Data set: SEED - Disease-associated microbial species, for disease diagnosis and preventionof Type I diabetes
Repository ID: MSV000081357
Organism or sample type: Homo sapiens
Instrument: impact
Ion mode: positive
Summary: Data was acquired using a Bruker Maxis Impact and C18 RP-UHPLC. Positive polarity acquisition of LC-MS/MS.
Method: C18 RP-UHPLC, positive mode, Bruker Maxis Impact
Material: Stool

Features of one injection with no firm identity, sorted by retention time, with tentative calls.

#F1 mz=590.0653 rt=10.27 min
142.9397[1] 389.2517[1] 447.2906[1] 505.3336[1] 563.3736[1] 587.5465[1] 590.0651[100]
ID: Likely inorganic or metal-containing ion. This scan alone may not settle the call.

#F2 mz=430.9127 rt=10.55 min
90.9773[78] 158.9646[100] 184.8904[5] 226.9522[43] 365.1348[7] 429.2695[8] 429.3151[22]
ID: Reads as salt cluster ion (C6H6O12Na7+).

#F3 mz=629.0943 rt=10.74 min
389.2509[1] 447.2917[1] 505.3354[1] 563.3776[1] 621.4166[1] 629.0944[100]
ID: Likely inorganic or metal-containing ion. This scan alone may not settle the call.

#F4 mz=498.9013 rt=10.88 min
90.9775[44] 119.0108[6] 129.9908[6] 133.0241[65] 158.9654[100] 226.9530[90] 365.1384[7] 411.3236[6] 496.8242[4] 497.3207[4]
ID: Likely inorganic or metal-containing ion.

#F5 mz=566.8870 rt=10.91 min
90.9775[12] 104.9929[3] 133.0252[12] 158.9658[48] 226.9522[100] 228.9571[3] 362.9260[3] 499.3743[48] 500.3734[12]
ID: Likely inorganic or metal-containing ion.

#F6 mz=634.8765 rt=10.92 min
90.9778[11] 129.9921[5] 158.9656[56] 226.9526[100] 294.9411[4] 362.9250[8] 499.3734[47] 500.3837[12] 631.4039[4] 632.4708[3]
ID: Likely inorganic or metal-containing ion.

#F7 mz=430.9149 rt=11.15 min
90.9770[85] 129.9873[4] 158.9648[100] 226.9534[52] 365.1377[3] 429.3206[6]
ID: Likely inorganic or metal-containing ion.

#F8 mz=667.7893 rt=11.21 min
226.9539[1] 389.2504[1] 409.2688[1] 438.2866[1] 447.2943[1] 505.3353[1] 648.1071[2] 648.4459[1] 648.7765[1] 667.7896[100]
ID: Likely inorganic or metal-containing ion. This scan alone may not settle the call.

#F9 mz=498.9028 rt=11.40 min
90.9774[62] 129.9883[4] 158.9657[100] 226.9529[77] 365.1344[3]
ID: Reads as salt cluster ion (C7H3O10F6Na6+).

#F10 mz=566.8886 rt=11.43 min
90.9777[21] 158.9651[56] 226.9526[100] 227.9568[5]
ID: Likely inorganic or metal-containing ion.

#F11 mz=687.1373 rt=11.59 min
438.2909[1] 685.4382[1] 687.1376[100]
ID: Likely inorganic or metal-containing ion. This scan alone may not settle the call.

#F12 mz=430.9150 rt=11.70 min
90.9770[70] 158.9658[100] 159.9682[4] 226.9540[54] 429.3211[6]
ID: Likely inorganic or metal-containing ion.

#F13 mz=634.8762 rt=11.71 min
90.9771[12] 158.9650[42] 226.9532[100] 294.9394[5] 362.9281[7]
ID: Likely inorganic or metal-containing ion.

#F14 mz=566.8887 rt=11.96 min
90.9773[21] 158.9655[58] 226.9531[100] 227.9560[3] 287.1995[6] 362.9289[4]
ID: Likely inorganic or metal-containing ion.

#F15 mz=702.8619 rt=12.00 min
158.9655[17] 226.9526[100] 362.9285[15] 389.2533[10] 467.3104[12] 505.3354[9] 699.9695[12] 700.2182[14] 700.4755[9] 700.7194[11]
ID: Reads as salt cluster ion (C7H14O21P2Na9+). This scan alone may not settle the call.
